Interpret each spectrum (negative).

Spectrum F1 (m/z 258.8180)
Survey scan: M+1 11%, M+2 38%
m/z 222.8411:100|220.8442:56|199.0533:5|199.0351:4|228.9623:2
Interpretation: Reads as inorganic or metal-containing ion. It comes off at 6.9 min. Energy setting: 30.

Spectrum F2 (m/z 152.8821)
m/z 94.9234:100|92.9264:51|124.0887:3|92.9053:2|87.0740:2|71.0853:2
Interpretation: Reads as inorganic or metal-containing ion. It comes off at 6.9 min. Energy setting: 30.

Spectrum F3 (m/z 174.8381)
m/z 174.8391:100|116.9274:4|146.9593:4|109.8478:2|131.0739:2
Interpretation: Reads as inorganic or metal-containing ion. It comes off at 6.9 min. Energy setting: 30.

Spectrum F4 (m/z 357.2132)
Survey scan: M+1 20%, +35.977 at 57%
m/z 357.2132:100 C16H29N4O5- precursor|130.0858:94 C6H12NO2-|340.1869:37 C16H26N3O5- (NH3 lost)|199.1807:28 C11H23N2O-|323.1583:27|243.1706:17 C12H23N2O3-|209.0925:14|226.1184:14 C10H16N3O3-|167.0808:12 C8H11N2O2-|140.0702:12 C7H10NO2-|254.1870:6 C13H24N3O2-|295.2138:4 C15H27N4O2- (CH2O3 lost)|98.0236:4 C4H4NO2-|113.0347:4|182.1267:3|77.0738:3|240.7681:3
Interpretation: Ion C16H29N4O5-, likely [M-H]- of C16H30N4O5; structure open. Class: Polypeptides. It comes off at 7.0 min. Energy setting: 30.
Possible structures for C16H30N4O5 [M-H]- (probability): Asn-Ile-Ile, CCC(C)C(NC(=O)C(NC(=O)C(N)CC(N)=O)C(C)CC)C(=O)O, p=0.06; Asn-Leu-Leu, CC(C)CC(NC(=O)C(CC(C)C)NC(=O)C(N)CC(N)=O)C(=O)O, p=0.06; Asn-Ile-Leu, CCC(C)C(NC(=O)C(N)CC(N)=O)C(=O)NC(CC(C)C)C(=O)O, p=0.05; other, p=0.83

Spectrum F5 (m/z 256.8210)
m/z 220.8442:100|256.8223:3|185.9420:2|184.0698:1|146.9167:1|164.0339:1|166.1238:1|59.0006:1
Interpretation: Reads as inorganic or metal-containing ion. It comes off at 7.0 min. Energy setting: 30.

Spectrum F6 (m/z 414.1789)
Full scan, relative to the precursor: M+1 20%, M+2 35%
m/z 378.2021:100 C19H28N3O5- (HCl lost)|116.0702:50 C5H10NO2-|261.1237:18|218.1173:17 C13H16NO2-|228.1712:14|272.1608:8|198.2334:7|115.0864:5 C5H11N2O-|155.0814:3|337.3804:1|113.1288:1|127.0566:1|359.9147:1
Interpretation: Likely Val-tyr-val, CC(C)C(N)C(=O)NC(Cc1ccc(O)cc1)C(=O)NC(C(=O)O)C(C)C or a close isomer (C19H29N3O5, [M+Cl]-). Class: Polypeptides. It comes off at 7.0 min. Energy setting: 30.
Possible structures for C19H29N3O5 [M+Cl]- (probability): Val-tyr-val, CC(C)C(N)C(=O)NC(Cc1ccc(O)cc1)C(=O)NC(C(=O)O)C(C)C, p=0.84; other, p=0.16

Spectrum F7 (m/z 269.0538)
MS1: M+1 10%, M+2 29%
m/z 143.0447:100 C5H7N2O3-|92.9266:38|211.1315:37|94.9236:22|233.0771:18 C8H13N2O6- (HCl lost)|125.0341:5 C5H5N2O2-|91.9010:4|115.0494:4|85.9685:3
Interpretation: Ion C8H14ClN2O6-, likely [M+Cl]- of C8H14N2O6; structure open. This scan alone may not settle the call. It comes off at 7.0 min. Energy setting: 30.
Possible structures for C8H14N2O6 [M+Cl]- (probability): O=CNCC(=O)NC1OC(CO)C(O)C1O, p=0.22; O=CNCC(=O)NC1OCC(O)C(O)C1O (in silico), p=0.09; NC(=O)CN(C=O)C1OC(CO)C(O)C1O, p=0.05; other, p=0.64

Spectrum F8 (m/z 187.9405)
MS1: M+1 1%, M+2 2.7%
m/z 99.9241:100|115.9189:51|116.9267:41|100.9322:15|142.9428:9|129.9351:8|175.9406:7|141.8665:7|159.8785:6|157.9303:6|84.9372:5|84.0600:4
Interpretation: Reads as inorganic or metal-containing ion. It comes off at 7.0 min. Energy setting: 30.

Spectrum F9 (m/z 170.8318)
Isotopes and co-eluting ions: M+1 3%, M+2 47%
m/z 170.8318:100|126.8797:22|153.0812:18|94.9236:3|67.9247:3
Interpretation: Reads as inorganic or metal-containing ion. It comes off at 7.0 min. Energy setting: 30.

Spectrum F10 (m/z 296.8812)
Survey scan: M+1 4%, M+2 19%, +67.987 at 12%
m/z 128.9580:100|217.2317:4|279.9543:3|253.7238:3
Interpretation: Reads as inorganic or metal-containing ion. It comes off at 7.0 min. Energy setting: 30.

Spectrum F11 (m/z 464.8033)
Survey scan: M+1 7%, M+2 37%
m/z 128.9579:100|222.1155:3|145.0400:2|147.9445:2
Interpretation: Reads as inorganic or metal-containing ion. It comes off at 7.1 min. Energy setting: 30.

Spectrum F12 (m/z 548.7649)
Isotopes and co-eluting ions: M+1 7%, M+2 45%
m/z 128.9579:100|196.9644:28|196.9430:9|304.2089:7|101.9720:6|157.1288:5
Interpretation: Reads as inorganic or metal-containing ion. It comes off at 7.1 min. Energy setting: 30.

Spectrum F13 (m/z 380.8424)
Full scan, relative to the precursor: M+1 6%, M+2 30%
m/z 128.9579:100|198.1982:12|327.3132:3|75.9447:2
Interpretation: Reads as inorganic or metal-containing ion. It comes off at 7.1 min. Energy setting: 30.

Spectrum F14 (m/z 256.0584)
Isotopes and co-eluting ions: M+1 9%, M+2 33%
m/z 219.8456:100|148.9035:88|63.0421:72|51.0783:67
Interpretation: Best ion formula, uncertain: C8H15ClNO6-. This scan alone may not settle the call. Some main peaks are unassigned, so the spectrum may be mixed. It comes off at 7.3 min. Energy setting: 30.

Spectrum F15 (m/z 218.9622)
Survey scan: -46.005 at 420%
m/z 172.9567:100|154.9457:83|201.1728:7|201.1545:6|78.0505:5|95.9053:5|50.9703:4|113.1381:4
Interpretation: Losses from the precursor: CH2O2 to 172.9567, CH2O2 + H2O to 154.9457. Formula candidates: C8H5Cl2O3- (59% of fragment height). It comes off at 7.5 min. Energy setting: 30.

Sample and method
Organism: Homo sapiens
Mass spectrometer: Thermo Q Exactive Plus Orbitrap
Study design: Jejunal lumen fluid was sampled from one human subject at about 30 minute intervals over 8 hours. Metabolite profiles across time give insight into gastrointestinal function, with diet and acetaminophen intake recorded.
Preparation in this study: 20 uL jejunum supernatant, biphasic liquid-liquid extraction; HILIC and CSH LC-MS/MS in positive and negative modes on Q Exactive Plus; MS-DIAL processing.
This injection: method: HILIC, negative mode; time: time point 19; material: jejunum lumen supernatant; factor: Time point 19
Study: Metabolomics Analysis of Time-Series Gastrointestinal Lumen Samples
